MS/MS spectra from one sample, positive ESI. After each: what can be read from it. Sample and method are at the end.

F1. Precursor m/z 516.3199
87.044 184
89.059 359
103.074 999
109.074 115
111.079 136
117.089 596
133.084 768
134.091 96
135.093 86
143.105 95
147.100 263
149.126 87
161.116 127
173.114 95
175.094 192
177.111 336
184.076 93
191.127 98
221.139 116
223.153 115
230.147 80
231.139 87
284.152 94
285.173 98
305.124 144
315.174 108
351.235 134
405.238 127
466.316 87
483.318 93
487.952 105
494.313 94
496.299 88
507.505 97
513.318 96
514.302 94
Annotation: By mass alone: 89.059 C4H9O2+, 87.044 C4H7O2+. Often a marker: 89.059 (polyethylene glycol unit); isomers are possible. Retention time: 5.6 min.

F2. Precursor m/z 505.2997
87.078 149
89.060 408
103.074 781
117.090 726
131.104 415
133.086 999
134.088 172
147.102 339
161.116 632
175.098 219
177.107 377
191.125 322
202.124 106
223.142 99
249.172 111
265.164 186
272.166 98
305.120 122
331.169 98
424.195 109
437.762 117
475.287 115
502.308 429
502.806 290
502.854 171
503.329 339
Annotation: Mass differences fit CH2O to 475.287. By mass alone: 89.060 C4H9O2+. Often a marker: 89.060 (polyethylene glycol unit); isomers are possible. Retention time: 5.6 min.

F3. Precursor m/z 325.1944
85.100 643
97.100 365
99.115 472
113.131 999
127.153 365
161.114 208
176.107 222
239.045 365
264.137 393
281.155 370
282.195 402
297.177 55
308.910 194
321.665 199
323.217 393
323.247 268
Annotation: By mass alone: 113.131 C8H17+, 97.100 C7H13+, 85.100 C6H13+. Retention time: 6.0 min.

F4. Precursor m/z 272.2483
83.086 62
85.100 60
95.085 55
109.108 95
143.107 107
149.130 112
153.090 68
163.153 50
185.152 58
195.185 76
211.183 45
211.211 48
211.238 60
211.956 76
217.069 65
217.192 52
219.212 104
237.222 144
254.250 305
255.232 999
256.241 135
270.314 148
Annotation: Not annotated. Retention time: 6.1 min.

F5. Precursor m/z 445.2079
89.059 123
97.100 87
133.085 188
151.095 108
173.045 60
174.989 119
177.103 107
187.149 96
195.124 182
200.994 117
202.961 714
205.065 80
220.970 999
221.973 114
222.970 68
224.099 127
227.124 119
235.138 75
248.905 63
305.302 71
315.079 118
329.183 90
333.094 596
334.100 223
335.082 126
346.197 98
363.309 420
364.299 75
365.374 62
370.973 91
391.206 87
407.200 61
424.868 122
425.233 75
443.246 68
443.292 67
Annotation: By mass alone: 97.100 C7H13+, 89.059 C4H9O2+. Retention time: 6.2 min.

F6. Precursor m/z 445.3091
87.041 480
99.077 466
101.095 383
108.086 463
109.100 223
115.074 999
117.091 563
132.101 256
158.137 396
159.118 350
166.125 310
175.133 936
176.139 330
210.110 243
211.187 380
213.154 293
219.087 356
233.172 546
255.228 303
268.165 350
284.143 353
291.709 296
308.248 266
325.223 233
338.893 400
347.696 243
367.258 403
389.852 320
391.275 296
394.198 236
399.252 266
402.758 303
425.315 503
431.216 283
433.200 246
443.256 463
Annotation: Mass differences fit 3 H2O to 391.275. Retention time: 6.4 min.

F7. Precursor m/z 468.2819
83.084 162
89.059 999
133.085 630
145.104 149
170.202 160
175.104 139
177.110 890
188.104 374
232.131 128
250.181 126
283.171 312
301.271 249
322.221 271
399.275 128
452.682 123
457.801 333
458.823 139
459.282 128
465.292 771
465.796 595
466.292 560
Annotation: Mass differences fit C6H10O4 to 322.221. By mass alone: 89.059 C4H9O2+, 83.084 C6H11+. Often a marker: 89.059 (polyethylene glycol unit); isomers are possible. Retention time: 6.5 min.

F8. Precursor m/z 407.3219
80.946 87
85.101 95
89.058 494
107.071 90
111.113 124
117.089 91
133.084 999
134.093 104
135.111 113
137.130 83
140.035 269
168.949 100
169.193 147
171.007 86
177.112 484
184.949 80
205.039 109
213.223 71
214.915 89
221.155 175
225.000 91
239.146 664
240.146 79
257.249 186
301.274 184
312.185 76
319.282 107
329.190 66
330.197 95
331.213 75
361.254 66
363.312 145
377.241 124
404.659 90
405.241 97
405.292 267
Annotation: By mass alone: 169.193 C12H25+, 89.058 C4H9O2+, 85.101 C6H13+. Often a marker: 89.058 (polyethylene glycol unit); isomers are possible. Retention time: 6.7 min.

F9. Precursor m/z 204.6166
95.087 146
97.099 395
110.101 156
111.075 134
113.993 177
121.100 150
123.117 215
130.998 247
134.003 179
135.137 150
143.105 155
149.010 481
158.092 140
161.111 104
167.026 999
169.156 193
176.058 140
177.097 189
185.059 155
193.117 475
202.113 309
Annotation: No annotation. Retention time: 6.8 min.

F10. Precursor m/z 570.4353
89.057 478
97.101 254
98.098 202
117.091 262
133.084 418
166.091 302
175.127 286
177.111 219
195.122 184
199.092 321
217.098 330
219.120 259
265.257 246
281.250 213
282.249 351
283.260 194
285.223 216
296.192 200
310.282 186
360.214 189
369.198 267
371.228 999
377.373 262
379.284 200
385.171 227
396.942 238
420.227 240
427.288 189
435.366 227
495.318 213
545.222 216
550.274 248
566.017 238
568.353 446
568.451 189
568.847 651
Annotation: By mass alone: 98.098 C6H12N+, 97.101 C7H13+. Retention time: 6.9 min.

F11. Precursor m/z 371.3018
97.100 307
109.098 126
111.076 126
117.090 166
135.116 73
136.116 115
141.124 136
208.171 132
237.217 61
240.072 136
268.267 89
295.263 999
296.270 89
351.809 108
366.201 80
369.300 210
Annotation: By mass alone: 97.100 C7H13+. Tentative formulas, best first: C19H39N4O3+, score 0.10. Retention time: 7.8 min.

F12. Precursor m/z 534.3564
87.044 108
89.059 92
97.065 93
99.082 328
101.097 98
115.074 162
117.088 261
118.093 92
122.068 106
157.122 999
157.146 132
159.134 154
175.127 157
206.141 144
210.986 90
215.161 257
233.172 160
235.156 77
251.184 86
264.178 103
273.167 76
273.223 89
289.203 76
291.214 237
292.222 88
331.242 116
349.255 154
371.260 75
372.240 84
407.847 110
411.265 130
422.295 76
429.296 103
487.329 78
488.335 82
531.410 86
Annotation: By mass alone: 99.082 C6H11O+, 89.059 C4H9O2+, 87.044 C4H7O2+. Retention time: 7.9 min.

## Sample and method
Organism: Homo sapiens
Acquired on: maXis
Method: C18 reverse phase, ESI positive, maXis
Clinical group: healthy
Material: facial skin swab
Extract: ethanol-water 1:1
Data set: Shiseido skin samples
Tags: skin, beauty products
